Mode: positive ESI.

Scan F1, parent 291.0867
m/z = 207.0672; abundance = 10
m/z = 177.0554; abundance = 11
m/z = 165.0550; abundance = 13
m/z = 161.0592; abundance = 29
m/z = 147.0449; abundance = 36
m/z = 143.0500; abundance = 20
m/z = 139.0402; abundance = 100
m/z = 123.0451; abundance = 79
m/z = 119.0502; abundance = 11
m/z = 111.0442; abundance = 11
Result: [M+H]+ of C15H14O6, probably epicatechin, Oc1cc(O)c2c(c1)OC(c1ccc(O)c(O)c1)C(O)C2. Confidence 0.79. tR 2.0 min.
Possible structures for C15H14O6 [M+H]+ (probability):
  epicatechin, Oc1cc(O)c2c(c1)OC(c1ccc(O)c(O)c1)C(O)C2: 0.79
  other: 0.21
Peak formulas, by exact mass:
  111.0442 = C6H7O2+ from *c1ccc(O)c(O)c1
  119.0502 = C8H7O+
  123.0451 = C7H7O2+
  143.0500 = C10H7O+
  147.0449 = C9H7O2+
  161.0592 = C10H9O2+
  165.0550 = C9H9O3+
  177.0554 = C10H9O3+

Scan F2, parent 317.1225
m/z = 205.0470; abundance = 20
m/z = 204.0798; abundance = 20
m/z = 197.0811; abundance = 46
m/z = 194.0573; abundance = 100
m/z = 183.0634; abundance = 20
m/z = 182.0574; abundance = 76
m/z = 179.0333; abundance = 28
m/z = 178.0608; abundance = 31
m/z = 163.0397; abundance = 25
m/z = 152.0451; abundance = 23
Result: Best ion formula, uncertain: C14H21O8+. This spectrum alone may not be enough to confirm it. tR 2.2 min.

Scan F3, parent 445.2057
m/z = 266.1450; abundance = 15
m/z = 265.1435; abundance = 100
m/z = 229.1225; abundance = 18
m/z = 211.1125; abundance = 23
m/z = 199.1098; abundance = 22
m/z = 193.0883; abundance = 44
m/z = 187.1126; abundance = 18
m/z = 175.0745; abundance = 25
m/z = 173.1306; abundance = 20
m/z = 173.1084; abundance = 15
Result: Tentatively dihydrophaseic acid 4-O-glucoside, CC(C=CC1(O)C2(C)COC1(C)CC(OC1OC(CO)C(O)C(O)C1O)C2)=CC(=O)O or a related isomer (C21H32O10, [M+H]+). tR 2.5 min.

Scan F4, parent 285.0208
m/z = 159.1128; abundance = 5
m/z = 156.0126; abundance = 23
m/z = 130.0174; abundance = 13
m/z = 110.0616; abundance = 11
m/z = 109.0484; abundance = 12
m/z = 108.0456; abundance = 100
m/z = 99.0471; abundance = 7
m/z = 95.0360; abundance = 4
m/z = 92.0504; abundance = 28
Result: [M+H]+ of C10H9ClN4O2S, probably Sulfachloropyridazine, Nc1ccc(S(=O)(=O)Nc2ccc(Cl)nn2)cc1. tR 2.7 min.

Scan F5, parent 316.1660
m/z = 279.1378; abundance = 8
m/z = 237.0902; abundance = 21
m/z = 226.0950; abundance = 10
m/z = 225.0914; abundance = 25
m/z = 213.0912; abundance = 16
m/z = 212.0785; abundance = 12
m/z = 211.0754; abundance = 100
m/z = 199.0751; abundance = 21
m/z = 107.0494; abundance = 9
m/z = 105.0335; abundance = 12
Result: Ranked ion formulas (unconfirmed): C17H22N3O3+ 0.56. If right, neutral C17H21N3O3, [M+H]+. Assuming C17H22N3O3+: assigned ions: 237.0902 C16H13O2+, 225.0914 C15H13O2+, 213.0912 C14H13O2+, 211.0754 C14H11O2+, 199.0751 C13H11O2+, 107.0494 C7H7O+, 105.0335 C7H5O+. tR 2.8 min.

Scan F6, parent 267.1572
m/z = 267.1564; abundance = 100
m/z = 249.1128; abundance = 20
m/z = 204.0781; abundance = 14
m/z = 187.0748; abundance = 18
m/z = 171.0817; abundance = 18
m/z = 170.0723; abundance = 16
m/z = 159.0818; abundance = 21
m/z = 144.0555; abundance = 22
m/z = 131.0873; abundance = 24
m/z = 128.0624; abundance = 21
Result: No annotation. tR 2.9 min.

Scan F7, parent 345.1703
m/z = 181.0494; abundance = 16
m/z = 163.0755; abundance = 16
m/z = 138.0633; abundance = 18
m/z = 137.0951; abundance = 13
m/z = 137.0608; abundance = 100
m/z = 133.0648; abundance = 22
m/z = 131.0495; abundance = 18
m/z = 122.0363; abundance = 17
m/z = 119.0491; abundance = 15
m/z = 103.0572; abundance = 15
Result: C20H25O5+; most likely C20H24O5 as [M+H]+. No structure assigned. Confidence 0.72. tR 3.0 min.
Possible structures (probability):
  3,4-Divanillyltetrahydrofuran, COc1cc(CC2COCC2Cc2ccc(O)c(OC)c2)ccc1O as [M+H]+: 0.41
  Secoisolariciresinol, COc1cc(CC(CO)C(CO)Cc2ccc(O)c(OC)c2)ccc1O as [M+H-H2O]+: 0.15
  C=C(Cc1ccc(O)c(OC)c1)C(CO)Cc1ccc(O)c(OC)c1 as [M+H]+: 0.05
  CC=Cc1cc(OC)c(O)c(C(CO)Cc2ccc(O)c(OC)c2)c1 as [M+H]+: 0.03
  other: 0.36
Peak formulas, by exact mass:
  119.0491 = C8H7O+
  122.0363 = C7H6O2+•
  131.0495 = C9H7O+
  133.0648 = C9H9O+
  137.0608 = C8H9O2+
  137.0951 = C9H13O+
  163.0755 = C10H11O2+
  181.0494 = C9H9O4+

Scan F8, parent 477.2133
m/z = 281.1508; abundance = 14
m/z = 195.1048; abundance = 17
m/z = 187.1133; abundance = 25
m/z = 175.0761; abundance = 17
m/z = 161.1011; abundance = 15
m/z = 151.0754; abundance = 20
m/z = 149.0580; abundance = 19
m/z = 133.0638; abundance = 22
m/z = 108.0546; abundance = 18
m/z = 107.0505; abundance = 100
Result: Ion formula C25H33O9+; adduct and structure open. This scan alone may not settle the call. tR 3.1 min.

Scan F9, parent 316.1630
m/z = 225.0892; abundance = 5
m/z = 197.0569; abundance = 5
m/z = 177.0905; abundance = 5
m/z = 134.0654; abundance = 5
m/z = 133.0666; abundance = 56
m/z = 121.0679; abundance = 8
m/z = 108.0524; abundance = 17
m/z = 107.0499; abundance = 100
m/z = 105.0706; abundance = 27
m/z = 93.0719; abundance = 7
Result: By mass alone: 107.0499 C7H7O+, 105.0706 C8H9+. tR 3.2 min.

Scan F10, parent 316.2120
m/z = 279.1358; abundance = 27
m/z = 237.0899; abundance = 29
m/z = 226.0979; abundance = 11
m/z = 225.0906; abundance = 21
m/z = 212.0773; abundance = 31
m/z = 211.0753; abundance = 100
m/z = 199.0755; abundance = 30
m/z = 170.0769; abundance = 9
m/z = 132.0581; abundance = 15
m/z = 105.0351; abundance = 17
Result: Not annotated. tR 3.4 min.

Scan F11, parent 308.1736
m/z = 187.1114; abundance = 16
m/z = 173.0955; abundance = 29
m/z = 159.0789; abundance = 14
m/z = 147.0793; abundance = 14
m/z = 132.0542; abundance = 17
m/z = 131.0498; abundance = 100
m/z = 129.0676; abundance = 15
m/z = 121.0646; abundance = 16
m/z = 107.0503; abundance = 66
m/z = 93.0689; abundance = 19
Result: Unknown. tR 3.6 min.

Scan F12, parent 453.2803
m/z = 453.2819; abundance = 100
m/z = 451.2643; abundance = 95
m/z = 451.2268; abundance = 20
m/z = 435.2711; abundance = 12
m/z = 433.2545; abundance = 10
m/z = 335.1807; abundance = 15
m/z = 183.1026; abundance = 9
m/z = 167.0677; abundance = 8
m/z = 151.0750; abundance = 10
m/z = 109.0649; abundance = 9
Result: Neutral losses: H2O to 435.2711. tR 3.7 min.

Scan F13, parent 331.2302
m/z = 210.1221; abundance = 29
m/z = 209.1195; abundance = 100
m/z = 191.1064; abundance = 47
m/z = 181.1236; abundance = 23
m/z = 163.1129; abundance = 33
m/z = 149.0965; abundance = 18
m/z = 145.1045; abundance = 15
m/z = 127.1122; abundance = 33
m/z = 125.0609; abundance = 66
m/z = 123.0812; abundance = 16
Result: By mass alone: 127.1122 C8H15O+, 123.0812 C8H11O+. tR 3.8 min.

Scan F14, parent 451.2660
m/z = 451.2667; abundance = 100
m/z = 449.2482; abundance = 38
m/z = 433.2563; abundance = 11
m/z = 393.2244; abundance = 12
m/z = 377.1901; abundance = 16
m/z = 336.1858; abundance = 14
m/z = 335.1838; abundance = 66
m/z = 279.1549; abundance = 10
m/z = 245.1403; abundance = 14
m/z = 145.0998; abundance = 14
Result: Best ion formula, uncertain: C23H40NaO7+. tR 4.0 min.

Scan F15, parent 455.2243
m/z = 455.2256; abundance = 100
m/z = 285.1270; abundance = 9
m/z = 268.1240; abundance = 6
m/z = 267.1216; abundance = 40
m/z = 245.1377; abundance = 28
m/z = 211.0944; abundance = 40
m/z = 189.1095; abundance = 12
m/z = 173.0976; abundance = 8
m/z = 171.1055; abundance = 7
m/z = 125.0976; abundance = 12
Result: Best ion formula, uncertain: C21H36NaO9+. tR 4.3 min.

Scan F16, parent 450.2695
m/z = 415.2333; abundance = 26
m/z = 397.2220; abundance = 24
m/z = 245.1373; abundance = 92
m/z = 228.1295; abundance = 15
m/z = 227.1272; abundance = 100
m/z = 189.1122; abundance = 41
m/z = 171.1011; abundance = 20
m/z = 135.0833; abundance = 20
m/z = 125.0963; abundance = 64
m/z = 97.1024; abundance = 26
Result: Best ion formula, uncertain: C21H40NO9+. tR 4.3 min.
Peak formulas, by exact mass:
  125.0963 = C8H13O+
  171.1011 = C9H15O3+
  189.1122 = C9H17O4+
  227.1272 = C12H19O4+
  245.1373 = C12H21O5+
  397.2220 = C21H33O7+
  415.2333 = C21H35O8+

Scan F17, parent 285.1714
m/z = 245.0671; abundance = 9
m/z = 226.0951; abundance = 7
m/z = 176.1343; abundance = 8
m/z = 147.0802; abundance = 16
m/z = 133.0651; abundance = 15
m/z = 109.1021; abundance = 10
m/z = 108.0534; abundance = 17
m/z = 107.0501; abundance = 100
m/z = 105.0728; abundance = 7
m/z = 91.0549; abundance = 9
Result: C15H25O5+; most likely C15H24O5 as [M+H]+. No structure assigned. This scan alone may not settle the call. Confidence 0.71. tR 4.3 min.
Peak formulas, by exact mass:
  91.0549 = C7H7+
  107.0501 = C7H7O+
  109.1021 = C8H13+
  133.0651 = C9H9O+
  147.0802 = C10H11O+

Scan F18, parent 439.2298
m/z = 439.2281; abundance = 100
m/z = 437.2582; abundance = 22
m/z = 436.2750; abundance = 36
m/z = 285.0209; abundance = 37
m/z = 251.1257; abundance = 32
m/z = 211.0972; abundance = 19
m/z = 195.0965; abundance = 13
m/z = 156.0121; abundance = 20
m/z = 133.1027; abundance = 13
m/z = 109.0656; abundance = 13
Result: By mass alone: 109.0656 C7H9O+. tR 4.6 min.

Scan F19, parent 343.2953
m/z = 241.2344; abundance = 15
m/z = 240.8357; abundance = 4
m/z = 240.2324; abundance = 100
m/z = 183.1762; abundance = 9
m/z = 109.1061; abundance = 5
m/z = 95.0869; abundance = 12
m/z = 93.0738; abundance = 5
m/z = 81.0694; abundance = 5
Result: Ion formula C19H39N2O3+; adduct and structure open. This scan alone may not settle the call. Confidence 0.96. tR 4.8 min.
Peak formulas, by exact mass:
  81.0694 = C6H9+
  240.2324 = C15H30NO+

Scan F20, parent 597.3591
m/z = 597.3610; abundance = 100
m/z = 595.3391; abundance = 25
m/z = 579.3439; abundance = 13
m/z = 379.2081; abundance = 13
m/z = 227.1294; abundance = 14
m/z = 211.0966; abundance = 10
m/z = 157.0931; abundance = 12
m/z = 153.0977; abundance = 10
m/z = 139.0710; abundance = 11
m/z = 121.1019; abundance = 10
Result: By mass alone: 121.1019 C9H13+. tR 4.9 min.

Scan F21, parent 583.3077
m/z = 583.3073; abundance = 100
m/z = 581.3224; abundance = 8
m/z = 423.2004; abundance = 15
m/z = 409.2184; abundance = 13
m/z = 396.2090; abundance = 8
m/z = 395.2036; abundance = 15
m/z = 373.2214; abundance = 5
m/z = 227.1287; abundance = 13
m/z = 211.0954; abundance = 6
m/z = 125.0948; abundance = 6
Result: Best ion formula, uncertain: C28H48NaO11+. tR 4.9 min.
Peak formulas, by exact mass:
  227.1287 = C12H19O4+
  395.2036 = C19H32NaO7+
  409.2184 = C20H34NaO7+
  423.2004 = C20H32NaO8+
  583.3073 = precursor

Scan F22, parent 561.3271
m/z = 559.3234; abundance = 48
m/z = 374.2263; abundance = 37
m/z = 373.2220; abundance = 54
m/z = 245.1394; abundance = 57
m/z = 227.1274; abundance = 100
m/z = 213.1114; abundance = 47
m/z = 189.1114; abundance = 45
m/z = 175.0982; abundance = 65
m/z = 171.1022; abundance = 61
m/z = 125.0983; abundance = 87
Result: Best ion formula, uncertain: C28H49O11+. tR 5.0 min.

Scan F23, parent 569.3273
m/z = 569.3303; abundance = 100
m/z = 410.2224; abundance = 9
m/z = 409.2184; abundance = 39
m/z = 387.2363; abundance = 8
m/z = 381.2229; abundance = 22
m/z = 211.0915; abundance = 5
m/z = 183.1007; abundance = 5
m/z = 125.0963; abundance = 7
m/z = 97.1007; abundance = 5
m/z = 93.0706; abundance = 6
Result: Best ion formula, uncertain: C28H50NaO10+. This ion alone may not settle the call. Confidence 0.71. tR 5.0 min.
Peak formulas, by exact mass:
  93.0706 = C7H9+
  97.1007 = C7H13+
  125.0963 = C8H13O+
  183.1007 = C10H15O3+
  381.2229 = C19H34NaO6+
  409.2184 = C20H34NaO7+
  569.3303 = precursor

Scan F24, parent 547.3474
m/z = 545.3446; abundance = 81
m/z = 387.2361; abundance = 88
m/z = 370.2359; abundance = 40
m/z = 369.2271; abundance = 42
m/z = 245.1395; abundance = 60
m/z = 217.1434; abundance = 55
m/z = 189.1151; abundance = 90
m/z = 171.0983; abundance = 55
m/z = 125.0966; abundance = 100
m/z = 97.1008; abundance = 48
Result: Best ion formula, uncertain: C28H51O10+. This scan alone may not settle the call. tR 5.0 min.

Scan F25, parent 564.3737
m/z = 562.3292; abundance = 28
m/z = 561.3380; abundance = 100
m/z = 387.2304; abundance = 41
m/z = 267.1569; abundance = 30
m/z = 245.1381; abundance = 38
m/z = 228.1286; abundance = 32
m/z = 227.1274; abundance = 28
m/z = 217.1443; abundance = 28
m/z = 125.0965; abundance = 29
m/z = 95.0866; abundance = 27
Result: Ion formula C28H54NO10+; adduct and structure open. This scan alone may not settle the call. tR 5.1 min.

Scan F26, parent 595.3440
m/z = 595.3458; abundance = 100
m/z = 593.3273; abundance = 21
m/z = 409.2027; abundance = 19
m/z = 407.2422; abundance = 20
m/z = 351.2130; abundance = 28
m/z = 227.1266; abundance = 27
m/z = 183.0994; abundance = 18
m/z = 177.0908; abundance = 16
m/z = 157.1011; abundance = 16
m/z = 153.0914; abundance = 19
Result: Best ion formula, uncertain: C30H52NaO10+. tR 5.1 min.
Peak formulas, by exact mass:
  153.0914 = C9H13O2+
  157.1011 = C12H13+
  177.0908 = C11H13O2+
  183.0994 = C8H16NaO3+
  351.2130 = C18H32NaO5+
  409.2027 = C16H34NaO10+
  595.3458 = precursor

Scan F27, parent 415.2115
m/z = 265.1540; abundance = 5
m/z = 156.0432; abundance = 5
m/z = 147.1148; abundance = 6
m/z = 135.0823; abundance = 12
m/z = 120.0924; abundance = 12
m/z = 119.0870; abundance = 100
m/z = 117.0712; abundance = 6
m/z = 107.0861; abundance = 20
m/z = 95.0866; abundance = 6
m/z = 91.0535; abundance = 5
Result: Ion formula C24H31O6+; adduct and structure open. This scan alone may not settle the call. tR 5.2 min.

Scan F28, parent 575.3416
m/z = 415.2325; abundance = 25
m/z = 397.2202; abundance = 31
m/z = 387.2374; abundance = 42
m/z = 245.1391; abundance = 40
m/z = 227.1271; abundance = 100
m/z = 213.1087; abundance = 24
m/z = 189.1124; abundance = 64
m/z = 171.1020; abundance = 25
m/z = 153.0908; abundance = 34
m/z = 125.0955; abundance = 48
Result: Best ion formula, uncertain: C29H51O11+. tR 5.2 min.
Peak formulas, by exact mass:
  125.0955 = C8H13O+
  153.0908 = C9H13O2+
  171.1020 = C9H15O3+
  189.1124 = C9H17O4+
  227.1271 = C12H19O4+
  245.1391 = C12H21O5+
  387.2374 = C20H35O7+
  397.2202 = C21H33O7+
  415.2325 = C21H35O8+

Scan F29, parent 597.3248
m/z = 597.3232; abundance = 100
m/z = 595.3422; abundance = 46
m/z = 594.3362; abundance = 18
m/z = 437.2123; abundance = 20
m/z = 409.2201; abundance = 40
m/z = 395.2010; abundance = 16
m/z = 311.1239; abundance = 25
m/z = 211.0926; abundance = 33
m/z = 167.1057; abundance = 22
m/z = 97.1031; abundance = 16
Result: Ion formula C29H50NaO11+; adduct and structure open. This scan alone may not settle the call. tR 5.2 min.

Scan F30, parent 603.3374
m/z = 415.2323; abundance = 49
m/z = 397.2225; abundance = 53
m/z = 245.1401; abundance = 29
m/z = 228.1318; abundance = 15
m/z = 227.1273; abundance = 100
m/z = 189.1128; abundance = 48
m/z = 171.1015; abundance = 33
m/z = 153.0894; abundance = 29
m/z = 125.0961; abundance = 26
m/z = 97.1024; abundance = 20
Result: Best ion formula, uncertain: C30H51O12+. tR 5.3 min.
Peak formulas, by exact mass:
  125.0961 = C8H13O+
  171.1015 = C9H15O3+
  189.1128 = C9H17O4+
  227.1273 = C12H19O4+
  397.2225 = C21H33O7+
  415.2323 = C21H35O8+

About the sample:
Organism: Homo sapiens
Mass spectrometer: maXis
Sample metadata: method: reverse phase C18, ESI positive, maXis Impact HD; extract: methanol 100%; time: lab visit; treatment: immunosuppressant therapy after organ transplant; side: Right; clinical group: transplant recipients, chronic illness; material: face skin swab
Project: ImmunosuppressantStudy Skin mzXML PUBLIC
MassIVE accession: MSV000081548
